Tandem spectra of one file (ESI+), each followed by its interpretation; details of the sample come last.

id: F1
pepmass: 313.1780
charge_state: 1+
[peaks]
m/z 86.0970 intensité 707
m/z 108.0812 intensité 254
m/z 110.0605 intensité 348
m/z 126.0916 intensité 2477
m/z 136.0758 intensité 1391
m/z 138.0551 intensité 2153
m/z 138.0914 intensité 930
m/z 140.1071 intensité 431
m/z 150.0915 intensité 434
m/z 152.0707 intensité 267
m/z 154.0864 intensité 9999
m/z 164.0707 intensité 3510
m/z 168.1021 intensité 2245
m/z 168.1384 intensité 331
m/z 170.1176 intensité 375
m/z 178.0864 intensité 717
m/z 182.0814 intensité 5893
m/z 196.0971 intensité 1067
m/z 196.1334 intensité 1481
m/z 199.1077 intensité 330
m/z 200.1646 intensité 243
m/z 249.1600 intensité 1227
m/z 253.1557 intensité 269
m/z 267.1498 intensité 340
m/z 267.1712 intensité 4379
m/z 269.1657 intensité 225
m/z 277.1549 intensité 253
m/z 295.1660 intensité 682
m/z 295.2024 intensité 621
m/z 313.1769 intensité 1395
Likely formula C15H24N2O5 ([M+H]+, ion C15H25N2O5+). Estimated probability 0.81. Retention time: 4.5 min.
Peak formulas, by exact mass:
  86.0970 C5H12N+
  126.0916 C7H12NO+ (loss of C8H13NO4)
  136.0758 C8H10NO+ (loss of C7H15NO4)
  138.0551 C7H8NO2+ (loss of C8H17NO3)
  138.0914 C8H12NO+ (loss of C7H13NO4)
  140.1071 C8H14NO+ (loss of C7H11NO4)
  150.0915 C9H12NO+ (loss of C6H13NO4)
  154.0864 C8H12NO2+ (loss of C7H13NO3)
  164.0707 C9H10NO2+ (loss of C6H15NO3)
  168.1021 C9H14NO2+ (loss of C6H11NO3)
  178.0864 C10H12NO2+ (loss of C5H13NO3)
  182.0814 C9H12NO3+ (loss of C6H13NO2)
  196.0971 C10H14NO3+ (loss of C5H11NO2)
  196.1334 C11H18NO2+ (loss of C4H7NO3)
  249.1600 C14H21N2O2+ (loss of CH2O2 + H2O)
  267.1712 C14H23N2O3+ (loss of CH2O2)
  295.1660 C15H23N2O4+ (loss of H2O)
  313.1769 C15H25N2O5+ (precursor)

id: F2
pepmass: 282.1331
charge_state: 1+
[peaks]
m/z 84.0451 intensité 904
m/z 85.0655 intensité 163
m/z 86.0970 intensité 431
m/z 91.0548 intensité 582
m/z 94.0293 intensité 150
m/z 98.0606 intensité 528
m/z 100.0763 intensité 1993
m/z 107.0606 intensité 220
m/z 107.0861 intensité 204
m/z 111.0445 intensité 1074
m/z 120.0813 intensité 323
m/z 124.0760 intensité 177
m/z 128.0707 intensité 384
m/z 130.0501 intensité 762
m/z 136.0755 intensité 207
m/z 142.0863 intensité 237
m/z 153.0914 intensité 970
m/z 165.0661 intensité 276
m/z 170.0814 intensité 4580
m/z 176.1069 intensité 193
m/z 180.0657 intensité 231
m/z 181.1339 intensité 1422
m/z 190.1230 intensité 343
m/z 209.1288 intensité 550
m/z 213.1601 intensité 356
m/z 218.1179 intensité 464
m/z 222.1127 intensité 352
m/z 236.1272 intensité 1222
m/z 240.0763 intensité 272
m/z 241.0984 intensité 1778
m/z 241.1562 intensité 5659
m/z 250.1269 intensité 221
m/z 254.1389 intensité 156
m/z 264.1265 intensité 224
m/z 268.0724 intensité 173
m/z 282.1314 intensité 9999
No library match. No confident formula. Precursor loses CH2O2 to 236.1272, C5H7NO3 to 153.0914. Small ions: 170.0814 C8H12NO3+, 130.0501 C5H8NO3+, 128.0707 C6H10NO2+, 120.0813 C8H10N+, 111.0445 C6H7O2+, 100.0763 C5H10NO+, 98.0606 C5H8NO+, 91.0548 C7H7+, 86.0970 C5H12N+, 84.0451 C4H6NO+. Commonly read as 84.0451 (glutamate or glutamine fragment), though other structures fit. Retention time: 4.7 min.

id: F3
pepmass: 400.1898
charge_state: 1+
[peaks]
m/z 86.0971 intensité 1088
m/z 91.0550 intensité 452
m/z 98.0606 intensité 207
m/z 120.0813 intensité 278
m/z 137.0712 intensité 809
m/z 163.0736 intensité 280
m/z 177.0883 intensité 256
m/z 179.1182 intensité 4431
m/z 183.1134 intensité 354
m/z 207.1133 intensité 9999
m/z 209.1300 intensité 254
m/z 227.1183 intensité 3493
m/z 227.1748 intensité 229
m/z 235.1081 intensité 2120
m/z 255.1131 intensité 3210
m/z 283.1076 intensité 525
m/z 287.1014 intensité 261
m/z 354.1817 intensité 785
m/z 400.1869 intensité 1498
Best ion formula, uncertain: C21H26N3O5+. Estimated probability 0.83. Retention time: 4.7 min.
Peak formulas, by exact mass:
  86.0971 C5H12N+
  91.0550 C7H7+
  137.0712 C7H9N2O+
  179.1182 C10H15N2O+
  207.1133 C11H15N2O2+ (loss of C10H11NO3)
  227.1183 C14H15N2O+ (loss of C7H11NO4)
  235.1081 C12H15N2O3+ (loss of C9H11NO2)
  255.1131 C15H15N2O2+ (loss of C6H11NO3)
  283.1076 C16H15N2O3+ (loss of C5H11NO2)
  354.1817 C20H24N3O3+ (loss of CH2O2)
  400.1869 C21H26N3O5+ (precursor)

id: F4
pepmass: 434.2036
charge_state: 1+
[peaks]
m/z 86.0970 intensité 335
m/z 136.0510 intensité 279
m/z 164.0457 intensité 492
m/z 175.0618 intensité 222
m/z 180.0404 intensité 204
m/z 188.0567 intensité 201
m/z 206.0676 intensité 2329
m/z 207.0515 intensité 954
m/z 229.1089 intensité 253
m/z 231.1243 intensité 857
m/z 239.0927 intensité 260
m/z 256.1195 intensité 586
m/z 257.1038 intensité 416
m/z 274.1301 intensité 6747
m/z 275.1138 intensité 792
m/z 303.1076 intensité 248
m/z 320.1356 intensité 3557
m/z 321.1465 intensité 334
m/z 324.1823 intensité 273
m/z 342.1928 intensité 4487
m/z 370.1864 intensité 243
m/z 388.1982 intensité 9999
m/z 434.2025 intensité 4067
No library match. No confident formula. Precursor loses CH2O2 to 388.1982. Retention time: 4.8 min.

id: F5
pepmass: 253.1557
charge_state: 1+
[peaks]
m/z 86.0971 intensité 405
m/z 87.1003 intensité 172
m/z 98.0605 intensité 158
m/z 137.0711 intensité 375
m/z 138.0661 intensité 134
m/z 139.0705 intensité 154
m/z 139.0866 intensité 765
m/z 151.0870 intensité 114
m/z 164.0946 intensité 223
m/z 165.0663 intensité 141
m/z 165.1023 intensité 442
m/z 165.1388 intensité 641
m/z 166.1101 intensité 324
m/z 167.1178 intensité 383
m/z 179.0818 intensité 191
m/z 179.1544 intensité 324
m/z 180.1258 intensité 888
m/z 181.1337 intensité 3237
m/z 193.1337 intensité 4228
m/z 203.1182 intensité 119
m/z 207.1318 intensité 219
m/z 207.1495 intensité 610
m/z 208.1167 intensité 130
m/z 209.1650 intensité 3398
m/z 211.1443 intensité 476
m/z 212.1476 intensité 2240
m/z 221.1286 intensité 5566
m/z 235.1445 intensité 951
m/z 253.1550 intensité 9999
Best ion formula, uncertain: C13H21N2O3+. This scan alone may not settle the call. Estimated probability 0.85. Retention time: 4.6 min.
Peak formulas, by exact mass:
  86.0971 C5H12N+ (loss of C8H9NO3)
  137.0711 C7H9N2O+ (loss of C6H12O2)
  139.0866 C7H11N2O+ (loss of C6H10O2)
  165.1023 C9H13N2O+ (loss of C4H8O2)
  165.1388 C10H17N2+ (loss of C3H4O3)
  167.1178 C9H15N2O+ (loss of C4H6O2)
  179.1544 C11H19N2+ (loss of C2H2O3)
  180.1258 C10H16N2O+•
  181.1337 C10H17N2O+ (loss of C3H4O2)
  193.1337 C11H17N2O+ (loss of C2H4O2)
  207.1495 C12H19N2O+ (loss of CH2O2)
  209.1650 C12H21N2O+ (loss of CO2)
  211.1443 C11H19N2O2+ (loss of C2H2O)
  221.1286 C12H17N2O2+ (loss of CH4O)
  235.1445 C13H19N2O2+ (loss of H2O)
  253.1550 C13H21N2O3+ (precursor)

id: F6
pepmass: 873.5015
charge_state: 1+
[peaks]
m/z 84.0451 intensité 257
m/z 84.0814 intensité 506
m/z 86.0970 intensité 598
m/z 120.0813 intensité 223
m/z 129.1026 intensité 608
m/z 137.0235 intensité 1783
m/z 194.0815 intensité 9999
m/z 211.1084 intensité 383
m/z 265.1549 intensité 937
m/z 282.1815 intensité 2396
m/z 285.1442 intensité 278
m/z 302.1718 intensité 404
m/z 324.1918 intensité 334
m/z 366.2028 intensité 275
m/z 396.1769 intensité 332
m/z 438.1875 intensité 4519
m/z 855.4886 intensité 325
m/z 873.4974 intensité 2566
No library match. No confident formula. Small ions: 129.1026 C6H13N2O+, 86.0970 C5H12N+, 84.0814 C5H10N+. Retention time: 4.8 min.

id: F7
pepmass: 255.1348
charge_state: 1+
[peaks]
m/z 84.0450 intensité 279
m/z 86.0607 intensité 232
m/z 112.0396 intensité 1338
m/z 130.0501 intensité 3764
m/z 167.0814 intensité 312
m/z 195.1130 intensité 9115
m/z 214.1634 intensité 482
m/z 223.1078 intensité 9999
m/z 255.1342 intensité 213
Best ion formula, uncertain: C12H19N2O4+. Estimated probability 0.51. Retention time: 4.7 min.
Peak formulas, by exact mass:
  112.0396 C5H6NO2+ (loss of C7H13NO2)
  130.0501 C5H8NO3+ (loss of C7H11NO)
  195.1130 C10H15N2O2+ (loss of C2H4O2)
  223.1078 C11H15N2O3+ (loss of CH4O)
  255.1342 C12H19N2O4+ (precursor)

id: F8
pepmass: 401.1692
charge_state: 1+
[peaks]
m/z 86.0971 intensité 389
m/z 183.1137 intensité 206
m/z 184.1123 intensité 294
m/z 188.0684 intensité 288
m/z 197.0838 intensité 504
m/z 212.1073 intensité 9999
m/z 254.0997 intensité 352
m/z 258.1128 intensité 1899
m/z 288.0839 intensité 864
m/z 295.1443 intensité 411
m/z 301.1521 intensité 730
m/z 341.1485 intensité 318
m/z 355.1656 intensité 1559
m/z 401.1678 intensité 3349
Likely formula C19H26N2O6 ([M+Na]+, ion C19H26N2NaO6+). Another ion of the same compound would help confirm this. Estimated probability 0.82. Retention time: 4.8 min.
Peak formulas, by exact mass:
  212.1073 C14H14NO+ (loss of C5H12NNaO5)
  258.1128 C15H16NO3+ (loss of C4H10NNaO3)
  288.0839 C13H15NNaO5+ (loss of C6H11NO)
  295.1443 C18H19N2O2+ (loss of CH7NaO4)
  301.1521 C15H22N2NaO3+ (loss of C4H4O3)
  401.1678 C19H26N2NaO6+ (precursor)

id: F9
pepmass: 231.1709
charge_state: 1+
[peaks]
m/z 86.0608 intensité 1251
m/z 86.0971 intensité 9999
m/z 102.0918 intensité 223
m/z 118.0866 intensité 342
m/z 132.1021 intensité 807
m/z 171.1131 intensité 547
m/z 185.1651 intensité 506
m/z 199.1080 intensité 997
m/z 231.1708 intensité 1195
[M+H]+ of C11H22N2O3; a weak lead is H-Ile-Val-OH, CCC(C)C(N)C(=O)NC(C(=O)O)C(C)C or something close to it. Estimated probability 0.55. Retention time: 4.7 min.
Possible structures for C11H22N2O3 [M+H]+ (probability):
  H-Ile-Val-OH, CCC(C)C(N)C(=O)NC(C(=O)O)C(C)C, p=25%
  Leucylvaline, CC(C)CC(N)C(=O)NC(C(=O)O)C(C)C, p=6%
  other, p=69%
Peak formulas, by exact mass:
  86.0608 C4H8NO+ (loss of C7H15NO2)
  86.0971 C5H12N+ (loss of C6H11NO3)
  132.1021 C6H14NO2+ (loss of C5H9NO)
  171.1131 C8H15N2O2+ (loss of C3H8O)
  185.1651 C10H21N2O+ (loss of CH2O2)
  231.1708 C11H23N2O3+ (precursor)

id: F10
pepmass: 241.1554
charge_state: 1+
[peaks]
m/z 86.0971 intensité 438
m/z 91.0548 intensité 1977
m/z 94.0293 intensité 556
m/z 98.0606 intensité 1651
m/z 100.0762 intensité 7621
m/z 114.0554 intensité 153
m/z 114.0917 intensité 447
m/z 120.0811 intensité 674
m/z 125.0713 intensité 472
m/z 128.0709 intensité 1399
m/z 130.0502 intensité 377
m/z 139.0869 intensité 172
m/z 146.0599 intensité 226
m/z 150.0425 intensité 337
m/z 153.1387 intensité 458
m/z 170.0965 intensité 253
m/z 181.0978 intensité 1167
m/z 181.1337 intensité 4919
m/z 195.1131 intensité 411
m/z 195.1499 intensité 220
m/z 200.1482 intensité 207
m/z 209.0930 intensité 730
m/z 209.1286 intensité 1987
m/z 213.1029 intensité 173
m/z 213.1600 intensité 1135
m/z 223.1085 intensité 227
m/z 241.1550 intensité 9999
Likely formula C12H20N2O3 ([M+H]+, ion C12H21N2O3+). Class: Carboxylic acids and derivatives. Estimated probability 0.86. Retention time: 4.7 min.
Possible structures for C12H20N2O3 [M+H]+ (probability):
  Gallaecimonamide B, COC12CCCN1C(=O)C(CC(C)C)NC2=O, p=21%
  Methylcordysinin A, COC1CCC2C(=O)NC(CC(C)C)C(=O)N12, p=13%
  other, p=66%
Peak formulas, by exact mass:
  86.0971 C5H12N+ (loss of C7H9NO3)
  91.0548 C7H7+ (loss of C5H14N2O3)
  94.0293 C5H4NO+ (loss of C7H17NO2)
  98.0606 C5H8NO+ (loss of C7H13NO2)
  100.0762 C5H10NO+ (loss of C7H11NO2)
  114.0917 C6H12NO+ (loss of C6H9NO2)
  120.0811 C8H10N+ (loss of C4H11NO3)
  125.0713 C6H9N2O+ (loss of C6H12O2)
  128.0709 C6H10NO2+ (loss of C6H11NO)
  130.0502 C5H8NO3+ (loss of C7H13N)
  153.1387 C9H17N2+ (loss of C3H4O3)
  181.0978 C9H13N2O2+ (loss of C3H8O)
  181.1337 C10H17N2O+ (loss of C2H4O2)
  195.1131 C10H15N2O2+ (loss of C2H6O)
  209.1286 C11H17N2O2+ (loss of CH4O)
  213.1600 C11H21N2O2+ (loss of CO)
  241.1550 C12H21N2O3+ (precursor)

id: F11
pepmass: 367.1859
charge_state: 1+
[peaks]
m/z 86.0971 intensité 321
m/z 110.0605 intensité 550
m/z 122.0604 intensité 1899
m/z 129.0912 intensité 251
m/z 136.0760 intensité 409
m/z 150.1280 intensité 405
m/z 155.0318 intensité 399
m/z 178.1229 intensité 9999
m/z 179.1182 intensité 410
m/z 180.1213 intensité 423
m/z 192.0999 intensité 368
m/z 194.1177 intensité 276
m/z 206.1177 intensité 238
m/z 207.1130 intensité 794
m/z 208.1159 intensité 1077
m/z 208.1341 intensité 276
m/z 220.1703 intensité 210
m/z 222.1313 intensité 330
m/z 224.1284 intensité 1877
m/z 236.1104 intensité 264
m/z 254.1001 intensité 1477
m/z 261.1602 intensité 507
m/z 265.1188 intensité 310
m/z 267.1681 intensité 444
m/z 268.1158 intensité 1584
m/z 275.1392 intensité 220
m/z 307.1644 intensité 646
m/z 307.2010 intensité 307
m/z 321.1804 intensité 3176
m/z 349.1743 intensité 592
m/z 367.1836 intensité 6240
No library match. Candidate ion formulas, none certain: C18H27N2O6+ (score 0.63, explains 70%). If right, neutral C18H26N2O6, [M+H]+. Assuming C18H27N2O6+: peaks explained: 321.1804 C17H25N2O4+, 307.1644 C16H23N2O4+, 261.1602 C15H21N2O2+, 224.1284 C12H18NO3+, 207.1130 C11H15N2O2+, 179.1182 C10H15N2O+, 178.1229 C11H16NO+, 150.1280 C10H16N+, 136.0760 C8H10NO+, 122.0604 C7H8NO+, 110.0605 C6H8NO+. Precursor loses CH2O2 to 321.1804. Retention time: 4.6 min.

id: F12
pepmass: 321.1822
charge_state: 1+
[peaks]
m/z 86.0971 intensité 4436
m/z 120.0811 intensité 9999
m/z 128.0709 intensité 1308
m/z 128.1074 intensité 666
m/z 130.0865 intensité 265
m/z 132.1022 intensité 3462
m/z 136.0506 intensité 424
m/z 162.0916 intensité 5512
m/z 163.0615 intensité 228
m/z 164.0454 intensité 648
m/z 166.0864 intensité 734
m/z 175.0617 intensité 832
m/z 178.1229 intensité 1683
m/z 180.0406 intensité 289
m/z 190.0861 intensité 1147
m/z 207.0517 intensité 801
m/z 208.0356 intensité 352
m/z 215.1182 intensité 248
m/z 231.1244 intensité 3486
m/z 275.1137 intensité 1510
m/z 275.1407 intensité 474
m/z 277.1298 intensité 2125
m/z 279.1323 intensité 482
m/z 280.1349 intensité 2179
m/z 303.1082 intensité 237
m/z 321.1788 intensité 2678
[M+H]+ of C17H24N2O4; a weak lead is CC(=O)NC(Cc1ccccc1)C(=O)NC(CC(C)C)C(=O)O or something close to it. Class: Carboxylic acids and derivatives. Estimated probability 0.52. Retention time: 4.6 min.
Possible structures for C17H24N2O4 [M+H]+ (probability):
  CC(=O)NC(Cc1ccccc1)C(=O)NC(CC(C)C)C(=O)O, p=13%
  CC(=O)NC(CC(C)C)C(=O)NC(Cc1ccccc1)C(=O)O, p=5%
  other, p=82%
Peak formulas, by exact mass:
  86.0971 C5H12N+
  120.0811 C8H10N+
  128.0709 C6H10NO2+ (loss of C11H15NO2)
  128.1074 C7H14NO+ (loss of C10H11NO3)
  132.1022 C6H14NO2+ (loss of C11H11NO2)
  162.0916 C10H12NO+ (loss of C7H13NO3)
  166.0864 C9H12NO2+ (loss of C8H13NO2)
  178.1229 C11H16NO+ (loss of C6H9NO3)
  190.0861 C11H12NO2+ (loss of C6H13NO2)
  275.1407 C15H19N2O3+ (loss of C2H6O)
  321.1788 C17H25N2O4+ (precursor)

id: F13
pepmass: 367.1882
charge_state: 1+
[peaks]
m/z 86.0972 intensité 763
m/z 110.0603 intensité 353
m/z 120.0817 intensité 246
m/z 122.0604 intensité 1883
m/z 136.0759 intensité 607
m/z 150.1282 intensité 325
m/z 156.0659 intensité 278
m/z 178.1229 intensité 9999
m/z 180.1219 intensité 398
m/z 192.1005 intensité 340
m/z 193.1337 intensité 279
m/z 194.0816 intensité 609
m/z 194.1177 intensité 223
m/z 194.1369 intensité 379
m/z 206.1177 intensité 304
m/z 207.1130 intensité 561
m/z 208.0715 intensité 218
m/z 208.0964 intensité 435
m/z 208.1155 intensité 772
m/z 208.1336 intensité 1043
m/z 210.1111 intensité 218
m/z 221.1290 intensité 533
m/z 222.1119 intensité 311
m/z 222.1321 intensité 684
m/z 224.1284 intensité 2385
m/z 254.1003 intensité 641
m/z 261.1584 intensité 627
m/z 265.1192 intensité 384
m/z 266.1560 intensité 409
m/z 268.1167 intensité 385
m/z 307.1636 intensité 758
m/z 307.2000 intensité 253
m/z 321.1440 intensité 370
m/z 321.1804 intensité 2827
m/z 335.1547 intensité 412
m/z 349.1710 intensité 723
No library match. Candidate ion formulas, none certain: C18H27N2O6+ (score 0.20, explains 70%). Small ions: 136.0759 C8H10NO+, 122.0604 C7H8NO+, 86.0972 C5H12N+. Retention time: 4.7 min.

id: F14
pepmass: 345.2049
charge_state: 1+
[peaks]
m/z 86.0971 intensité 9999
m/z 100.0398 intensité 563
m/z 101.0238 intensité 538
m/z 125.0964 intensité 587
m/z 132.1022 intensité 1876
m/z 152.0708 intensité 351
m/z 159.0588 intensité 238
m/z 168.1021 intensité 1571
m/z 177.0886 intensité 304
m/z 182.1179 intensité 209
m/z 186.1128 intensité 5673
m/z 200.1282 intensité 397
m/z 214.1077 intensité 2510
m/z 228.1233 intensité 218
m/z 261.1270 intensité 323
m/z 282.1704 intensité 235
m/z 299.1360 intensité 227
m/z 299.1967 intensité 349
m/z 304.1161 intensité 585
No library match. No confident formula. Small ions: 132.1022 C6H14NO2+, 125.0964 C8H13O+, 101.0238 C4H5O3+, 100.0398 C4H6NO2+, 86.0971 C5H12N+. Commonly read as 86.0971 (leucine or isoleucine immonium), though other structures fit. Retention time: 4.5 min.

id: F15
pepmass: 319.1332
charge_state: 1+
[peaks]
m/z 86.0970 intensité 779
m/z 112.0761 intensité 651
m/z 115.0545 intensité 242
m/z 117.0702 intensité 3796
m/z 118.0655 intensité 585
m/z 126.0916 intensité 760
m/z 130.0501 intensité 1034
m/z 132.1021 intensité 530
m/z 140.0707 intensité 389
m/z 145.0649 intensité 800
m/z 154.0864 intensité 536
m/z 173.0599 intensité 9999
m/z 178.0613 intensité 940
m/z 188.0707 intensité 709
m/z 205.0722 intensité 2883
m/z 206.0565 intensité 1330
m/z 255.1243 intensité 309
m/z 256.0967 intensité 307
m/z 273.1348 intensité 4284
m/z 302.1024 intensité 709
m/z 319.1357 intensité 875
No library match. No confident formula. Small ions: 154.0864 C8H12NO2+, 132.1021 C6H14NO2+, 130.0501 C5H8NO3+, 126.0916 C7H12NO+, 118.0655 C8H8N+, 117.0702 C9H9+, 112.0761 C6H10NO+, 86.0970 C5H12N+. Retention time: 4.5 min.

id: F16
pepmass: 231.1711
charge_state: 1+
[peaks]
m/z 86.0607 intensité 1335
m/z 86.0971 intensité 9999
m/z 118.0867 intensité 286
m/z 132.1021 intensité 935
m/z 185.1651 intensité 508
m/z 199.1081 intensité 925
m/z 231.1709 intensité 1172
[M+H]+ of C11H22N2O3; a weak lead is H-Ile-Val-OH, CCC(C)C(N)C(=O)NC(C(=O)O)C(C)C or something close to it. Estimated probability 0.55. Retention time: 4.7 min.
Possible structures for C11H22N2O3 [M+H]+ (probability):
  H-Ile-Val-OH, CCC(C)C(N)C(=O)NC(C(=O)O)C(C)C, p=25%
  Leucylvaline, CC(C)CC(N)C(=O)NC(C(=O)O)C(C)C, p=6%
  other, p=69%
Peak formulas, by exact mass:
  86.0607 C4H8NO+ (loss of C7H15NO2)
  86.0971 C5H12N+ (loss of C6H11NO3)
  132.1021 C6H14NO2+ (loss of C5H9NO)
  185.1651 C10H21N2O+ (loss of CH2O2)
  231.1709 C11H23N2O3+ (precursor)

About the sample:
Source: Alteromonas
Acquired on: Q Exactive
Preparation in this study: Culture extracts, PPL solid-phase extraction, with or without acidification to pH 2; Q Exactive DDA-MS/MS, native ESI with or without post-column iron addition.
Extract: PPL SPE, acidified to pH 2
Medium: iron-supplemented medium
Genotype: wild type
Project: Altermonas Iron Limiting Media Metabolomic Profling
